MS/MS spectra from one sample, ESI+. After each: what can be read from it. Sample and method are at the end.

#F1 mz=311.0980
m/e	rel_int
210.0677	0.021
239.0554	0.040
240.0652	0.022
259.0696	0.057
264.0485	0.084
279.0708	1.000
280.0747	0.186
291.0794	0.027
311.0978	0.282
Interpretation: Tentatively COC(=O)c1cccnc1Nc1cccc(C(F)(F)F)c1C (C15H13F3N2O2, [M+H]+). Confidence 0.69. It comes off at 11.1 min.
Chance of each structure for C15H13F3N2O2 [M+H]+: COC(=O)c1cccnc1Nc1cccc(C(F)(F)F)c1C, p=0.69; other, p=0.31
Assigned peaks: m/z 311.0978 precursor; m/z 279.0708 C14H10F3N2O+ (CH4O lost)

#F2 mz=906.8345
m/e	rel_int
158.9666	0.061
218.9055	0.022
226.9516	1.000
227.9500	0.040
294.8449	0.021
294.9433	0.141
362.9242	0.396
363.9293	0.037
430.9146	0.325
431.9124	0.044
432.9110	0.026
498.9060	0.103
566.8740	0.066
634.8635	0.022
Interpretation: Likely salt cluster ion: C13H13O26Na14+. This scan alone may not settle the call. Confidence 0.88. It comes off at 11.7 min.

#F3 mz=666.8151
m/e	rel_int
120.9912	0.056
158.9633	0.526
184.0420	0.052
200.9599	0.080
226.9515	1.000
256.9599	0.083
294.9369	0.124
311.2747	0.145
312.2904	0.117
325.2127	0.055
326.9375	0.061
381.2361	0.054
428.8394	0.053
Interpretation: Likely salt cluster ion: C7H11O16Cl2Na9K+. Confidence 0.61. It comes off at 11.6 min.

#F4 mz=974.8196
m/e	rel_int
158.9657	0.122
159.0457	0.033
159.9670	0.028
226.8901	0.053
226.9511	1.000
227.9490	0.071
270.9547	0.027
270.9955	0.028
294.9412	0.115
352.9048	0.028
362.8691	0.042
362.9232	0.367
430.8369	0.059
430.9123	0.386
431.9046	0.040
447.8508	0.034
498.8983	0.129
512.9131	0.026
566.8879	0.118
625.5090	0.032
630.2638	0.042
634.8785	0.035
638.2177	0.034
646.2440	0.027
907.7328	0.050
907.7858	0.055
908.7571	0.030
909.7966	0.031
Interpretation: Likely salt cluster ion: C14H14O28Na15+. Confidence 0.65. It comes off at 10.8 min.

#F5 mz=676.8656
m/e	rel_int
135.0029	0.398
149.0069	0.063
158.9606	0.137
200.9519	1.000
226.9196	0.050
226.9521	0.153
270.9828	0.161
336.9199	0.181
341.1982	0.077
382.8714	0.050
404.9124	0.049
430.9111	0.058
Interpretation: Likely inorganic or metal-containing ion. Confidence 0.80. It comes off at 10.8 min.

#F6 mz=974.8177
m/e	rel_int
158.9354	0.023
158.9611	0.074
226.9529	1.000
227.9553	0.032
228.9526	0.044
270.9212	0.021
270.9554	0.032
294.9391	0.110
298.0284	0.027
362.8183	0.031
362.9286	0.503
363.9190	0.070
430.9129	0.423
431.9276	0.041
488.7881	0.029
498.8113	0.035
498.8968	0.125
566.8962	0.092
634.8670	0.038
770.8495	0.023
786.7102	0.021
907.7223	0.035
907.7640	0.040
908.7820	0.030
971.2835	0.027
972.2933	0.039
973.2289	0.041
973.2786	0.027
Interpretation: Likely salt cluster ion: C14H14O28Na15+. Confidence 0.65. It comes off at 11.4 min.

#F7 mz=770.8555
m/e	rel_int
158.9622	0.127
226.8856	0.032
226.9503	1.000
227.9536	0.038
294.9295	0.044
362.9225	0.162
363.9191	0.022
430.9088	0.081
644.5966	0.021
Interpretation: Likely salt cluster ion: C11H7O18F6Na10+. Confidence 0.90. It comes off at 11.6 min.

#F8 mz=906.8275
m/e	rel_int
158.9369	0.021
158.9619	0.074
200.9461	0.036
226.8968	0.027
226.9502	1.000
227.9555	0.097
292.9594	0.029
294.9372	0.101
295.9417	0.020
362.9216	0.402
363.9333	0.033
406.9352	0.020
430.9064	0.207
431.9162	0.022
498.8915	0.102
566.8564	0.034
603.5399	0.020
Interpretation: Likely salt cluster ion: C13H13O26Na14+. Confidence 0.90. It comes off at 11.1 min.

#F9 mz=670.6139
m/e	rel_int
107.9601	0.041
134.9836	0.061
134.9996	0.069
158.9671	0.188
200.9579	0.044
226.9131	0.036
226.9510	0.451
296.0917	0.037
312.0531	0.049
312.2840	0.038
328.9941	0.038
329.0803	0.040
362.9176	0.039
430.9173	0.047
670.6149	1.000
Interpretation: Likely inorganic or metal-containing ion. Confidence 0.80. It comes off at 11.5 min.

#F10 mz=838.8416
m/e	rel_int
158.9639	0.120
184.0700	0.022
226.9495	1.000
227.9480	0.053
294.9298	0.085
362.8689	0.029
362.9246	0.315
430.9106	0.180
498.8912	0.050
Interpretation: Likely salt cluster ion: C12H8O20F6Na11+. Confidence 0.89. It comes off at 11.6 min.

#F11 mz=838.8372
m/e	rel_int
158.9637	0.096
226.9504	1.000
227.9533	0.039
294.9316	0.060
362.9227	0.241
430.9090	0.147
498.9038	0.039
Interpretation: Likely salt cluster ion: C12H8O20F6Na11+. Confidence 0.89. It comes off at 11.1 min.

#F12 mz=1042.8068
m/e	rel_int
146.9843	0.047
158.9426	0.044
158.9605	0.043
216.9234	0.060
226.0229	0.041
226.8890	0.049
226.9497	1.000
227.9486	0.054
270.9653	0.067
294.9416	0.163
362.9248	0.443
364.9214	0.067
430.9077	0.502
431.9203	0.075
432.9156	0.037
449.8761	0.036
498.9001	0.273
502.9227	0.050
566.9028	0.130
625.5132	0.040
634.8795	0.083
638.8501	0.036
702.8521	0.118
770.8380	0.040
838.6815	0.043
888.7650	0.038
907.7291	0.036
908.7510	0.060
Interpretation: Likely salt cluster ion: C15H13O28F3Na15+. Confidence 0.70. It comes off at 11.2 min.

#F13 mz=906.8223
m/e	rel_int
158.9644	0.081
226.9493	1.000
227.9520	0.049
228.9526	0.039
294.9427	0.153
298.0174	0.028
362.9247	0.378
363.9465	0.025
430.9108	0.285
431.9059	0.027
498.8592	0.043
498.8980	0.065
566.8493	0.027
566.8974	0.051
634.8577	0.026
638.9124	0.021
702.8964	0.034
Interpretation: Likely salt cluster ion: C13H13O26Na14+. Confidence 0.90. It comes off at 11.7 min.

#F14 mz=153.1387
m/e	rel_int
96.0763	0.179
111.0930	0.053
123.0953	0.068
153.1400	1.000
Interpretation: The ion is C9H17N2+. It comes off at 11.0 min.

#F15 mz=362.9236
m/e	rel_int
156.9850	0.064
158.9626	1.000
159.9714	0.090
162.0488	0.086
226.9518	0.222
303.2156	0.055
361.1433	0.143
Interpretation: Likely salt cluster ion: C5HO6F6Na4+. Confidence 0.96. It comes off at 11.1 min.

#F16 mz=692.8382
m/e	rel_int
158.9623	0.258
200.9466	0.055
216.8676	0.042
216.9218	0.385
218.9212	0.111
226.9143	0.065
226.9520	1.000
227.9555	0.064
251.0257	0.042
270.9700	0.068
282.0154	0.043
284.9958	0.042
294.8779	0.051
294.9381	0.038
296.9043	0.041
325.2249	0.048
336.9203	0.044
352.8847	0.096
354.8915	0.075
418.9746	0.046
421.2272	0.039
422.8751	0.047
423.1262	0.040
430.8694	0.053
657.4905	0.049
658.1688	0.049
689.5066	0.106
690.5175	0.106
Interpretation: Likely inorganic or metal-containing ion. Confidence 0.80. It comes off at 10.7 min.

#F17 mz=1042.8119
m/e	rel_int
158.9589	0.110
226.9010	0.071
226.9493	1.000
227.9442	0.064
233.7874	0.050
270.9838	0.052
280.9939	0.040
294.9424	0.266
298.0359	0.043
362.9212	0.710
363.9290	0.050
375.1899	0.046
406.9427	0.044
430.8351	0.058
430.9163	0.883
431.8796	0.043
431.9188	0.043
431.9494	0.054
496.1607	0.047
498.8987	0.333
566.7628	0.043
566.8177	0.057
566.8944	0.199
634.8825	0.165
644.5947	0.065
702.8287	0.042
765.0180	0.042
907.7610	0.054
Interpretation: Likely salt cluster ion: C15H11O26F6Na14+. Confidence 0.94. It comes off at 11.7 min.

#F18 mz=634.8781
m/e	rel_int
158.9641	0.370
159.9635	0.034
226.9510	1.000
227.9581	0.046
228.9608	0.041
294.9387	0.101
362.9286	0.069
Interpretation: Likely inorganic or metal-containing ion. Confidence 0.80. It comes off at 11.7 min.

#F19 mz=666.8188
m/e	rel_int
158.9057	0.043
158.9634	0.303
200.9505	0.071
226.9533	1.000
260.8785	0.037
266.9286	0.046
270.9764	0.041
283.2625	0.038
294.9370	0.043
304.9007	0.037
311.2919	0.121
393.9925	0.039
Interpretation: Likely inorganic or metal-containing ion. Confidence 0.80. It comes off at 11.0 min.

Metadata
Source given for the study: animalia
Acquired on: maXis
Preparation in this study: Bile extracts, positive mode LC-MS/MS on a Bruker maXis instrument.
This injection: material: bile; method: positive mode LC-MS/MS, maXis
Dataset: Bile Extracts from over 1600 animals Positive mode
